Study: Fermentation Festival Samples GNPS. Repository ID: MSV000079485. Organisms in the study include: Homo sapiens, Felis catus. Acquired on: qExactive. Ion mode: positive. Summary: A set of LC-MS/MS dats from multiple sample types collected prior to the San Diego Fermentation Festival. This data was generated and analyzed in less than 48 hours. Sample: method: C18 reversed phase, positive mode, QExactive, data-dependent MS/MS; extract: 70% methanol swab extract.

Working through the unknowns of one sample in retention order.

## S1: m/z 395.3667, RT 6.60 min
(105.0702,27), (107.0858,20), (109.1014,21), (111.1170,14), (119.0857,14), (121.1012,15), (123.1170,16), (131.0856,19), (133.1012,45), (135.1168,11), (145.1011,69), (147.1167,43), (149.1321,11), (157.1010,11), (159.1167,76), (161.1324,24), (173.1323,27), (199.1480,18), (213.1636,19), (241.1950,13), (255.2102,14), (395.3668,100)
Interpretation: Small ions: 173.1323 C13H17+, 161.1324 C12H17+, 159.1167 C12H15+, 157.1010 C12H13+, 149.1321 C11H17+, 147.1167 C11H15+, 145.1011 C11H13+, 135.1168 C10H15+, 133.1012 C10H13+, 131.0856 C10H11+, 123.1170 C9H15+, 119.0857 C9H11+, 111.1170 C8H15+, 109.1014 C8H13+, 107.0858 C8H11+, 105.0702 C8H9+.

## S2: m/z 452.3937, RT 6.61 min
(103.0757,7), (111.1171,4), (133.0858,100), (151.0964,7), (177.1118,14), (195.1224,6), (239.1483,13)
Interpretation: Small ions: 151.0964 C6H15O4+, 133.0858 C6H13O3+, 103.0757 C5H11O2+. Often a marker: 133.0858 (polyethylene glycol unit); isomers are possible.

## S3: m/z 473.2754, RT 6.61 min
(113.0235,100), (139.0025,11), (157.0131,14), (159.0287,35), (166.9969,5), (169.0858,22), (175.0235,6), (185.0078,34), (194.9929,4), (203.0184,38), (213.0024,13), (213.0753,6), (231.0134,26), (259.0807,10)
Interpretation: Small ions: 157.0131 C6H5O5+, 113.0235 C5H5O3+.

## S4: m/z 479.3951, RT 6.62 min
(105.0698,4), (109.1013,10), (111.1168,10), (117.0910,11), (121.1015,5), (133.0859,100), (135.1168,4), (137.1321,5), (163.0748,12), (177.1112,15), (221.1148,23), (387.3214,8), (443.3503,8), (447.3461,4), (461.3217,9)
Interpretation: Small ions: 133.0859 C6H13O3+, 117.0910 C6H13O2+, 111.1168 C8H15+, 109.1013 C8H13+. Often a marker: 133.0859 (polyethylene glycol unit); isomers are possible.

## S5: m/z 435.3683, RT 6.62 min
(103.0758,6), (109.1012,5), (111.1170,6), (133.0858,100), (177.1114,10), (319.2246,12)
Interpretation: Small ions: 133.0858 C6H13O3+, 111.1170 C8H15+, 109.1012 C8H13+, 103.0758 C5H11O2+. Often a marker: 133.0858 (polyethylene glycol unit); isomers are possible.

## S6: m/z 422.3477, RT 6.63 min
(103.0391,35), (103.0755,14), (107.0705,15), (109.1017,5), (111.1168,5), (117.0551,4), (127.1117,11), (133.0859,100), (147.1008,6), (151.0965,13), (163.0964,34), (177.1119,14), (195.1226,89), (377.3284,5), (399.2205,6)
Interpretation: Small ions: 163.0964 C7H15O4+, 151.0965 C6H15O4+, 133.0859 C6H13O3+, 127.1117 C8H15O+, 111.1168 C8H15+, 107.0705 C4H11O3+, 103.0755 C5H11O2+, 103.0391 C4H7O3+. Often a marker: 133.0859 (polyethylene glycol unit); isomers are possible.

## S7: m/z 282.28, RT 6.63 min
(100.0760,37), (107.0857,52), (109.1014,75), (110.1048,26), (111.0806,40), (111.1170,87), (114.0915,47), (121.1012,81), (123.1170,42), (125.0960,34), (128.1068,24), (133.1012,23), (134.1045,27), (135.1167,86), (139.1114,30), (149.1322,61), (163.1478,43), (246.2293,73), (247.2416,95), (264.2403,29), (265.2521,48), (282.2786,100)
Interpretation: Small ions: 139.1114 C9H15O+, 128.1068 C7H14NO+, 125.0960 C8H13O+, 123.1170 C9H15+, 114.0915 C6H12NO+, 111.1170 C8H15+, 111.0806 C7H11O+, 109.1014 C8H13+, 100.0760 C5H10NO+.

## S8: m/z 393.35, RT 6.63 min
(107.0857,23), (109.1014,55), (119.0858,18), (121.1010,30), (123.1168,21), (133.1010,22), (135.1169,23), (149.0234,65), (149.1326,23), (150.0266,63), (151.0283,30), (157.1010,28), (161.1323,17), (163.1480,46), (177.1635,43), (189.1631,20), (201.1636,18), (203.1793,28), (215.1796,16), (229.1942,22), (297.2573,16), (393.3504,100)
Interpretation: Small ions: 163.1480 C12H19+, 161.1323 C12H17+, 157.1010 C12H13+, 149.1326 C11H17+, 135.1169 C10H15+, 133.1010 C10H13+, 123.1168 C9H15+, 119.0858 C9H11+, 109.1014 C8H13+, 107.0857 C8H11+.

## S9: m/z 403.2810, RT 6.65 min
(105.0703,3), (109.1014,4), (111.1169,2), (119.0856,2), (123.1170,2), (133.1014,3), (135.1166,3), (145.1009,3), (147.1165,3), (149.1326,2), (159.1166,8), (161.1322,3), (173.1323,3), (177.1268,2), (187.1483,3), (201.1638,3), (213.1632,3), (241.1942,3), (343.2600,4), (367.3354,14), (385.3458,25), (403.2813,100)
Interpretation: Small ions: 173.1323 C13H17+, 161.1322 C12H17+, 159.1166 C12H15+, 149.1326 C11H17+, 147.1165 C11H15+, 145.1009 C11H13+, 135.1166 C10H15+, 133.1014 C10H13+, 123.1170 C9H15+, 119.0856 C9H11+, 111.1169 C8H15+, 109.1014 C8H13+, 105.0703 C8H9+.

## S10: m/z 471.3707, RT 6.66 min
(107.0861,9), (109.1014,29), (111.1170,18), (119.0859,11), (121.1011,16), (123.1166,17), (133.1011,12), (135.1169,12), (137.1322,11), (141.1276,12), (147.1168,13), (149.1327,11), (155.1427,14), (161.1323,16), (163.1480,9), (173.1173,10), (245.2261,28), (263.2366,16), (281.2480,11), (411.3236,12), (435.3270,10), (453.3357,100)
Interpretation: Small ions: 173.1173 C9H17O3+, 163.1480 C12H19+, 161.1323 C12H17+, 155.1427 C10H19O+, 149.1327 C11H17+, 147.1168 C11H15+, 141.1276 C9H17O+, 137.1322 C10H17+, 135.1169 C10H15+, 133.1011 C10H13+, 123.1166 C9H15+, 119.0859 C9H11+, 111.1170 C8H15+, 109.1014 C8H13+, 107.0861 C8H11+.

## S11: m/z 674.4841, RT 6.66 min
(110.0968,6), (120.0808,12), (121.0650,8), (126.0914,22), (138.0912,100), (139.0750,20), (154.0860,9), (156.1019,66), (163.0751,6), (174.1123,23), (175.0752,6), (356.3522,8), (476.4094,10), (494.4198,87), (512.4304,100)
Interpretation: Small ions: 174.1123 C8H16NO3+, 156.1019 C8H14NO2+, 154.0860 C8H12NO2+, 138.0912 C8H12NO+, 126.0914 C7H12NO+, 121.0650 C8H9O+, 120.0808 C8H10N+, 110.0968 C7H12N+.

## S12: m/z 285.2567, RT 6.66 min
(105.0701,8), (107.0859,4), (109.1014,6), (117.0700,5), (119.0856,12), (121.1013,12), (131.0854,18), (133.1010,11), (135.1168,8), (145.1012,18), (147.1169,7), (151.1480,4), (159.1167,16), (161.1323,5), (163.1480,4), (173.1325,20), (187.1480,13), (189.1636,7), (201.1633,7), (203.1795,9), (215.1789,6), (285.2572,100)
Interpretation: Small ions: 173.1325 C13H17+, 163.1480 C12H19+, 161.1323 C12H17+, 159.1167 C12H15+, 151.1480 C11H19+, 147.1169 C11H15+, 145.1012 C11H13+, 135.1168 C10H15+, 133.1010 C10H13+, 131.0854 C10H11+, 119.0856 C9H11+, 117.0700 C9H9+, 109.1014 C8H13+, 107.0859 C8H11+, 105.0701 C8H9+.

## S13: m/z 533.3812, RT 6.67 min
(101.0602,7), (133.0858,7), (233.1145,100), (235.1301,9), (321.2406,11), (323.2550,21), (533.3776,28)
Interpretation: Small ions: 133.0858 C6H13O3+, 101.0602 C5H9O2+.

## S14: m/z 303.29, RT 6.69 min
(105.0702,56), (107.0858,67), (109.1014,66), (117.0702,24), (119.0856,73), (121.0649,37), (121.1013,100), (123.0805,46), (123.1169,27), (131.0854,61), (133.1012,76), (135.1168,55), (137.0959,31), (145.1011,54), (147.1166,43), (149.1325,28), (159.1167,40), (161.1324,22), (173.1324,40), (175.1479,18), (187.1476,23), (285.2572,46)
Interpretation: Unknown.

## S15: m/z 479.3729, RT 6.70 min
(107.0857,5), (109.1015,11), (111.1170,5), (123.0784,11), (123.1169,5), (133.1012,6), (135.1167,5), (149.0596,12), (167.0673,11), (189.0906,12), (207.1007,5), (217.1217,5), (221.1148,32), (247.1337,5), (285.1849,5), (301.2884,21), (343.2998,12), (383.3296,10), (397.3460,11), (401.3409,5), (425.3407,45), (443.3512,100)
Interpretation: Small ions: 133.1012 C10H13+, 123.1169 C9H15+, 109.1015 C8H13+.

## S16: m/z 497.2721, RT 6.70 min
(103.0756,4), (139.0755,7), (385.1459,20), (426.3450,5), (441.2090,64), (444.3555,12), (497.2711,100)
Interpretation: Small ions: 103.0756 C5H11O2+.

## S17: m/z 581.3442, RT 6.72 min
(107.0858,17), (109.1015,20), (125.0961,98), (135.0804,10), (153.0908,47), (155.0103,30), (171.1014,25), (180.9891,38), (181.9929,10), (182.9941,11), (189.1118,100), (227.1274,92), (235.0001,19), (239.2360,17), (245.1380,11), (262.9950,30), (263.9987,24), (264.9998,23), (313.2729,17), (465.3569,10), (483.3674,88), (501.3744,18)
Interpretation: Small ions: 171.1014 C9H15O3+, 135.0804 C9H11O+, 125.0961 C8H13O+, 109.1015 C8H13+, 107.0858 C8H11+.

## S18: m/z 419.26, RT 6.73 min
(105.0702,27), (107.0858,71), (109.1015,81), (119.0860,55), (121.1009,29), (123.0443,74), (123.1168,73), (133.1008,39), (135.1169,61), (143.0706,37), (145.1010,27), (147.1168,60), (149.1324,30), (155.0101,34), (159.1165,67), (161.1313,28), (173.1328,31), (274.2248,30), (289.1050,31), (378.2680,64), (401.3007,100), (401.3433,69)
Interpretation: Small ions: 173.1328 C13H17+, 159.1165 C12H15+, 149.1324 C11H17+, 147.1168 C11H15+, 145.1010 C11H13+, 143.0706 C7H11O3+, 135.1169 C10H15+, 133.1008 C10H13+, 123.1168 C9H15+, 123.0443 C7H7O2+, 119.0860 C9H11+, 109.1015 C8H13+, 107.0858 C8H11+, 105.0702 C8H9+.

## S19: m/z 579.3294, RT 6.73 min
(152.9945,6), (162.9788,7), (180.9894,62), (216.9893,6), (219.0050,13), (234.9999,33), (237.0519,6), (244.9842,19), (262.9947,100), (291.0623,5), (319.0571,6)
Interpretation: Unknown.

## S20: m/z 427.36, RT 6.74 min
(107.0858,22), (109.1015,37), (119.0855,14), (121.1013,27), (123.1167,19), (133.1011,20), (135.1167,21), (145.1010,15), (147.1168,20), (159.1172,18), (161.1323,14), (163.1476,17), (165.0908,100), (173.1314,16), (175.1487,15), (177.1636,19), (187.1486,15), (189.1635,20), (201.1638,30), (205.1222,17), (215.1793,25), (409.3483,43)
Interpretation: Small ions: 163.1476 C12H19+, 161.1323 C12H17+, 159.1172 C12H15+, 147.1168 C11H15+, 145.1010 C11H13+, 135.1167 C10H15+, 133.1011 C10H13+, 123.1167 C9H15+, 119.0855 C9H11+, 109.1015 C8H13+, 107.0858 C8H11+.

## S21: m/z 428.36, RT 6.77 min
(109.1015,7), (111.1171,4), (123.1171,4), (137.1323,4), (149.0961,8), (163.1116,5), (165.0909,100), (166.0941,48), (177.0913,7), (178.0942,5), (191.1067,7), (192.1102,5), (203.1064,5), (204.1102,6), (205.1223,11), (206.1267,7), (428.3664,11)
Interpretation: Small ions: 149.0961 C10H13O+, 109.1015 C8H13+.

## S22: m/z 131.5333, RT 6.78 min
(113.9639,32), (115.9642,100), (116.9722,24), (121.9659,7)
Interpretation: Likely inorganic or metal-containing ion.
